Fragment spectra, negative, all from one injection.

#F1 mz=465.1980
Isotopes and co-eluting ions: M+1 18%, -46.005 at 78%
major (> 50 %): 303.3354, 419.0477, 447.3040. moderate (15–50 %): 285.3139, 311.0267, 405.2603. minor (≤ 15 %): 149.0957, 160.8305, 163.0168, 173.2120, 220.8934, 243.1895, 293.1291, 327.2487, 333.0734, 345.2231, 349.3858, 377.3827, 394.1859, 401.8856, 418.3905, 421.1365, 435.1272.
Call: Tentative composition C20H33O12-. This scan alone may not settle the call. Some main peaks are unassigned, so the spectrum may be mixed. RT 2843 s. Energy setting: 35.

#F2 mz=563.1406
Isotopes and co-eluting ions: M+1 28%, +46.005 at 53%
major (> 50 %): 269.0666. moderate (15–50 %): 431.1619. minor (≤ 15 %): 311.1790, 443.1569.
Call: C26H27O14-; most likely C26H28O14 as [M-H]-. No structure assigned. This scan alone may not settle the call. RT 2842 s. Energy setting: 35.
Ranked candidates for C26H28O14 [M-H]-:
- Apiin, O=c1cc(-c2ccc(O)cc2)oc2cc(OC3OC(CO)C(O)C(O)C3OC3OCC(O)(CO)C3O)cc(O)c12 (30%)
- O=c1cc(-c2ccc(O)cc2)oc2cc(OC3OC(CO)C(OC4OCC(O)(CO)C4O)C(O)C3O)cc(O)c12 (4%)
- O=c1cc(-c2ccc(OC3OC(CO)C(OC4OC(CO)C(O)C4O)C(O)C3O)cc2)oc2cc(O)cc(O)c12 (4%)
- lucidin 3-O-beta-primveroside, O=C1c2ccccc2C(=O)c2c1cc(OC1OC(COC3OCC(O)C(O)C3O)C(O)C(O)C1O)c(CO)c2O (3%)
- other (59%)
Peak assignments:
- m/z 269.0666 C12H13O7-

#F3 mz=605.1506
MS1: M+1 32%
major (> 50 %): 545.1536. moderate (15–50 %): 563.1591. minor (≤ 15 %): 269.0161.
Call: Tentative composition C28H29O15-. RT 2846 s. Energy setting: 35.

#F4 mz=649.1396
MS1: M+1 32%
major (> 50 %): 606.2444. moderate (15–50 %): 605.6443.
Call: Tentative composition C29H29O17-. Another ion of the same compound would help confirm this. Some main peaks are unassigned, so the spectrum may be mixed. RT 2858 s. Energy setting: 35.

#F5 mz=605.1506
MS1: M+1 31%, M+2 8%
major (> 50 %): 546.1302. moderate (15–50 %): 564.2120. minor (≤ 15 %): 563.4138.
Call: Tentative composition C28H29O15-. This scan alone may not settle the call. Some main peaks are unassigned, so the spectrum may be mixed. RT 2851 s. Energy setting: 35.

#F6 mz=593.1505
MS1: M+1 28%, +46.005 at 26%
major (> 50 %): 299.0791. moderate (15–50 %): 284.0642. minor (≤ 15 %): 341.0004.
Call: The ion is C27H29O15-. This scan alone may not settle the call. RT 2851 s. Energy setting: 35.

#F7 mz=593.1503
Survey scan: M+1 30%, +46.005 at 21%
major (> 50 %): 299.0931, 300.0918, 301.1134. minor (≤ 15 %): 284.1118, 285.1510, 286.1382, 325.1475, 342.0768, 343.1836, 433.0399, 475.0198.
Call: Tentative composition C27H29O15-. RT 2839 s. Energy setting: 35.

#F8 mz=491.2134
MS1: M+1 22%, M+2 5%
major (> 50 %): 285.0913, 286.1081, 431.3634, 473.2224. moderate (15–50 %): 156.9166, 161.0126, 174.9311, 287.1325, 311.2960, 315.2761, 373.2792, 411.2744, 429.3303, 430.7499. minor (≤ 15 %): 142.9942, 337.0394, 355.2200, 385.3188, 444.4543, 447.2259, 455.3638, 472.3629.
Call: Tentative composition C22H35O12-. This scan alone may not settle the call. Some main peaks are unassigned, so the spectrum may be mixed. RT 2842 s. Energy setting: 35.

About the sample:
Listed for the study as a whole: Petroselinum crispum, blank sample
Instrument: LTQ-FT (Thermo Fisher Scientific)
Sample: organism: Petroselinum crispum; cultivar: Paramount; tissue: shoot; treatment: greenhouse grown
Dataset: LC-MS analysis of parsley
